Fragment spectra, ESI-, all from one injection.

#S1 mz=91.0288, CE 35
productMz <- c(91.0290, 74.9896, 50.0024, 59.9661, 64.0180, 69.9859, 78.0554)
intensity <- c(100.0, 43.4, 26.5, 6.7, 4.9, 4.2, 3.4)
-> Low-mass fragments fit 64.0180 C4H2N-. The spectrum may be mixed. tR 13.1 min.

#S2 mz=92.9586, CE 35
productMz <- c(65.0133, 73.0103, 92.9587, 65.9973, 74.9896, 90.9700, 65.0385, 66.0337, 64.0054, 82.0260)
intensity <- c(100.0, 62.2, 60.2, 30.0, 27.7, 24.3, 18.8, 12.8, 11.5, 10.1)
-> Unknown. The spectrum may be mixed. tR 13.2 min.

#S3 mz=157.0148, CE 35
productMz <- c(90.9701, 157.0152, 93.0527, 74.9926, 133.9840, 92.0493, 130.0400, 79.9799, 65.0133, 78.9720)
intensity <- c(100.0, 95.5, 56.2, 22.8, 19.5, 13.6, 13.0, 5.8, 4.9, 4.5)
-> Low-mass fragments fit 92.0493 C6H6N-. The spectrum may be mixed. tR 13.2 min.

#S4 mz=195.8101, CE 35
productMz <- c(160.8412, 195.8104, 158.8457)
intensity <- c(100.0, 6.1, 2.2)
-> Likely inorganic or metal-containing ion. tR 13.4 min.

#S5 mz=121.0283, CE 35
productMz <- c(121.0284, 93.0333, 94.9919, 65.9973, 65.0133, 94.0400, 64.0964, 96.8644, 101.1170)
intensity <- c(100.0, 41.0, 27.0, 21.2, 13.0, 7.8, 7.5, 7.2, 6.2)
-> Precursor loses CO to 93.0333. tR 13.4 min.

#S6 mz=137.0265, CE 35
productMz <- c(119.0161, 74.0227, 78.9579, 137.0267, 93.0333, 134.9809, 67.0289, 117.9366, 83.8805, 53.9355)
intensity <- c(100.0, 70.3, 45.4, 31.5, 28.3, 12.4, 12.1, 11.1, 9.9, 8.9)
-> Precursor loses H2O to 119.0161. tR 13.6 min.

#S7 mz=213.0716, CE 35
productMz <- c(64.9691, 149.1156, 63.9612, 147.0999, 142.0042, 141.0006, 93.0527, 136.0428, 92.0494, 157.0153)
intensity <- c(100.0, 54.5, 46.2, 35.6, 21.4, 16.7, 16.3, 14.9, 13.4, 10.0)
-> No confident match or formula. The spectrum may be mixed. tR 13.8 min.

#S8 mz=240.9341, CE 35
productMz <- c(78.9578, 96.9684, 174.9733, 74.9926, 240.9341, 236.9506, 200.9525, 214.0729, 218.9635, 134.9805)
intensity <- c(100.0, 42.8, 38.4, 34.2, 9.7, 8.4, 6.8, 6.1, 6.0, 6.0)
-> Likely inorganic or metal-containing ion. tR 14.0 min.

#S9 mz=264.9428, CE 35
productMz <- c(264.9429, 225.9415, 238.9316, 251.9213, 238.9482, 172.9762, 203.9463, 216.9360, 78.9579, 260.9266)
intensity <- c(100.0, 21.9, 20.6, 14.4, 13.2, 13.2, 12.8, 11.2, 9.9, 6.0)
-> Likely inorganic or metal-containing ion. tR 14.3 min.

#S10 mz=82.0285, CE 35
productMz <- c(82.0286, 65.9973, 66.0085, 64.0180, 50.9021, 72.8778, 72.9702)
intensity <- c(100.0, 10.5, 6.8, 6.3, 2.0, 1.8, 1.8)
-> Precursor loses H2O to 64.0180. Low-mass fragments fit 64.0180 C4H2N-. tR 14.4 min.

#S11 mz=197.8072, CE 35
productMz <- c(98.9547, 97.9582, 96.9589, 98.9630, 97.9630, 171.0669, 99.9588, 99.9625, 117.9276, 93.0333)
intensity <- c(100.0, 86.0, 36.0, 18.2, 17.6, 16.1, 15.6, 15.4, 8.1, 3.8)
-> Likely inorganic or metal-containing ion. tR 14.5 min.

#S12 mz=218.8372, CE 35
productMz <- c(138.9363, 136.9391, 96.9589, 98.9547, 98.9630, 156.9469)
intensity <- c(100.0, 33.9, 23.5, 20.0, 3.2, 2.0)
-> Likely inorganic or metal-containing ion. tR 14.6 min.

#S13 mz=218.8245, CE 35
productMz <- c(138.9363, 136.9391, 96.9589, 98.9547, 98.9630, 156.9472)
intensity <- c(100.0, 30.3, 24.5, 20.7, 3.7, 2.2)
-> Likely inorganic or metal-containing ion. tR 14.7 min.

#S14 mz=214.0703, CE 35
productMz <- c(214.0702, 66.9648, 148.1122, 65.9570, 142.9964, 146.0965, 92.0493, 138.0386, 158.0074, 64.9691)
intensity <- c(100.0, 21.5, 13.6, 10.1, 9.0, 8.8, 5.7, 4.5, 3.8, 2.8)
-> Precursor loses C4H8 to 158.0074. Low-mass fragments fit 92.0493 C6H6N-. tR 14.7 min.

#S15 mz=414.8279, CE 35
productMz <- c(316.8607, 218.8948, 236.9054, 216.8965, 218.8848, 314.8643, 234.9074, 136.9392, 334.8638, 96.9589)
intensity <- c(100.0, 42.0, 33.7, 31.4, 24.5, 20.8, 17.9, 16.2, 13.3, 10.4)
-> Likely inorganic or metal-containing ion. tR 14.8 min.

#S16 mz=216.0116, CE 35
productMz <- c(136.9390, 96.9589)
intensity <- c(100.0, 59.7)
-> Likely inorganic or metal-containing ion. tR 14.8 min.

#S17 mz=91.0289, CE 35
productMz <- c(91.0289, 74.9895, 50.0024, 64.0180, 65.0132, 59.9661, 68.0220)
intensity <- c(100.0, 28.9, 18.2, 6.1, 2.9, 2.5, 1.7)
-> Low-mass fragments fit 64.0180 C4H2N-. The spectrum may be mixed. tR 15.5 min.

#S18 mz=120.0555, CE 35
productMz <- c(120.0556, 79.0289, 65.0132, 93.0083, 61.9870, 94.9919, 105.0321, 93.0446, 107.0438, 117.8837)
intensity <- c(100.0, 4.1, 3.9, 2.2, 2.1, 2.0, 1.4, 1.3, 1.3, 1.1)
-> Precursor loses HCN to 93.0446. Low-mass fragments fit 93.0446 C5H5N2-, 79.0289 C4H3N2-. tR 15.6 min.

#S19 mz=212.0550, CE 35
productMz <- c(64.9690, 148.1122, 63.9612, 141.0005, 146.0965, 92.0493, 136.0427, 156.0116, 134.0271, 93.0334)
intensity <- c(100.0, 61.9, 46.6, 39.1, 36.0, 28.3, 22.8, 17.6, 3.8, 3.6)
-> Tentative composition C9H10NO5-. The call may need more than this one scan. The spectrum may be mixed. tR 15.8 min.

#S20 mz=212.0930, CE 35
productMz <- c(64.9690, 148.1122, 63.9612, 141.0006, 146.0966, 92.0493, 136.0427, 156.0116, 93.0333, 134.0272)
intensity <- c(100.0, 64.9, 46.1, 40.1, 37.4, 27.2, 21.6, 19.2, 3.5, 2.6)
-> Low-mass fragments fit 146.0966 C10H12N-, 92.0493 C6H6N-. The spectrum may be mixed. tR 15.9 min.

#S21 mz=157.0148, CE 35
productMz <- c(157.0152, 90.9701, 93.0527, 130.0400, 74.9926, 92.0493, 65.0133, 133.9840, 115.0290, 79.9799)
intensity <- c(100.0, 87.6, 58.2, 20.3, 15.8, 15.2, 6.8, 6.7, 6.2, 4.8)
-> Low-mass fragments fit 92.0493 C6H6N-. The spectrum may be mixed. tR 15.9 min.

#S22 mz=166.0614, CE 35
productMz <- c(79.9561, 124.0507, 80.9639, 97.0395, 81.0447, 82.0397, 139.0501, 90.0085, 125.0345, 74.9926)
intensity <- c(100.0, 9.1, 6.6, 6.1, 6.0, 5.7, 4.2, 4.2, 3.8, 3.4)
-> Low-mass fragments fit 124.0507 C5H6N3O-, 97.0395 C4H5N2O-, 82.0397 C3H4N3-, 81.0447 C4H5N2-. The spectrum may be mixed. tR 16.1 min.

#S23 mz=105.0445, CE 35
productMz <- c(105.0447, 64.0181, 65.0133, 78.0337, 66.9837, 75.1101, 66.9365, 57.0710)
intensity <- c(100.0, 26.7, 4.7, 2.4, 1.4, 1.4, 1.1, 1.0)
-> Low-mass fragments fit 78.0337 C5H4N-, 64.0181 C4H2N-. tR 16.5 min.

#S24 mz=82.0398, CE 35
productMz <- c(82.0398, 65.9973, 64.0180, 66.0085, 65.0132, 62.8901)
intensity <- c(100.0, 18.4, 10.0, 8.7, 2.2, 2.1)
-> Precursor loses NH3 to 65.0132. tR 16.7 min.

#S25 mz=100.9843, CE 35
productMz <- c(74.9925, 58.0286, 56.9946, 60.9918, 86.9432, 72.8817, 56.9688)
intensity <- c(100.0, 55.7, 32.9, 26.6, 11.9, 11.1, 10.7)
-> Precursor loses CO2 to 56.9946. tR 17.5 min.

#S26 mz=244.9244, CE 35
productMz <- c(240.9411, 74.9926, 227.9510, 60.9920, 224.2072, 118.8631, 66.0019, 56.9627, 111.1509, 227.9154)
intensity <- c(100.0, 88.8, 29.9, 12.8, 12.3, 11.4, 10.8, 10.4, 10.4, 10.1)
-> Likely inorganic or metal-containing ion. tR 17.8 min.

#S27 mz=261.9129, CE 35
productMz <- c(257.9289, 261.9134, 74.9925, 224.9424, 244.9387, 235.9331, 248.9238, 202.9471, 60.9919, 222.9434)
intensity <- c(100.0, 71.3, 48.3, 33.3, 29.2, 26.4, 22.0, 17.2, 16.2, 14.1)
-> Likely inorganic or metal-containing ion. tR 17.8 min.

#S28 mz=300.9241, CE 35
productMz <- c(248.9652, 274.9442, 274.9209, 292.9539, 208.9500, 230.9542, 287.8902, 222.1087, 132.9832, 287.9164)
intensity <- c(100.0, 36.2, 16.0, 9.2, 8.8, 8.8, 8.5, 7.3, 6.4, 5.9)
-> Likely inorganic or metal-containing ion. tR 18.2 min.

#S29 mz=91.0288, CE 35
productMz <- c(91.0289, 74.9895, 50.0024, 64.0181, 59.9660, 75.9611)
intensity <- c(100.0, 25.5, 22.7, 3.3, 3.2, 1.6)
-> Low-mass fragments fit 64.0181 C4H2N-. The spectrum may be mixed. tR 18.2 min.

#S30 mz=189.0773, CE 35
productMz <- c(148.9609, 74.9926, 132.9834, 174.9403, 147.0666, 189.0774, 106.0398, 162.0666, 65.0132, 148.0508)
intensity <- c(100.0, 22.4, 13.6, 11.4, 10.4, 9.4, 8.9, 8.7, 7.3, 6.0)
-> Precursor loses C2H2O to 147.0666. Low-mass fragments fit 106.0398 C5H4N3-. tR 19.2 min.

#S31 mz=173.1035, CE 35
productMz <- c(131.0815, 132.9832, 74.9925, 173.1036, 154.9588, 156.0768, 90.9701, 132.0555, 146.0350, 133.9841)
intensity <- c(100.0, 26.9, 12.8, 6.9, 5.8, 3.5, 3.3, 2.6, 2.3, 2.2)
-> Ion C6H13N4O2-, likely [M-H]- of C6H14N4O2; structure open. tR 19.3 min.
Peak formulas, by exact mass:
- 173.1036 C6H13N4O2- (precursor)
- 131.0815 C5H11N2O2- loss of CH2N2
Structure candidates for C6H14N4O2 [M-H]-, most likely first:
- Arginine, NC(N)=NCCCC(N)C(=O)O 0.23
- not listed 0.77

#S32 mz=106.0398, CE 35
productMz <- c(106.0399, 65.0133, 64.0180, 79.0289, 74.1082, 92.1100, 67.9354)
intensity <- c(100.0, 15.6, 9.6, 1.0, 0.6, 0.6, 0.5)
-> Low-mass fragments fit 79.0289 C4H3N2-, 64.0180 C4H2N-. tR 19.7 min.

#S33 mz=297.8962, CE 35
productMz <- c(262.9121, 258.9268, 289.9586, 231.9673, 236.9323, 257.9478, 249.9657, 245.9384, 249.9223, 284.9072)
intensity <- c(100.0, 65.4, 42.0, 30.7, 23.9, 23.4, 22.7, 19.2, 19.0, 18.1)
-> Likely inorganic or metal-containing ion. tR 19.8 min.

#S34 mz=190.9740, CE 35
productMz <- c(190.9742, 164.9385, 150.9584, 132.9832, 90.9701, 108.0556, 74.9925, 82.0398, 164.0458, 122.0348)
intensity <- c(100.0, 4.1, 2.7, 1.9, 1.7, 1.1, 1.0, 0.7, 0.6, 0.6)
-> No annotation. tR 19.9 min.

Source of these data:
Mass spectrometer: Q Exactive
Study design: Stable-isotope probing of natural marine microbial communities from Puget Sound seawater spiked with 13C7,15N-labelled homarine. Particulate samples were collected over a time course (0 to 96 hours) to track homarine degradation products, with unamended seawater as control.
Dose: 90 nM
Method: HILIC negative mode DDA
Latitude and longitude as deposited: 48.15 N, 123.01 W
Material: marine particulate matter on filter
Treatment: 13C7,15N-labelled homarine
Time: 48 hours
Setting: Puget Sound seawater, 8 m depth, summer
Data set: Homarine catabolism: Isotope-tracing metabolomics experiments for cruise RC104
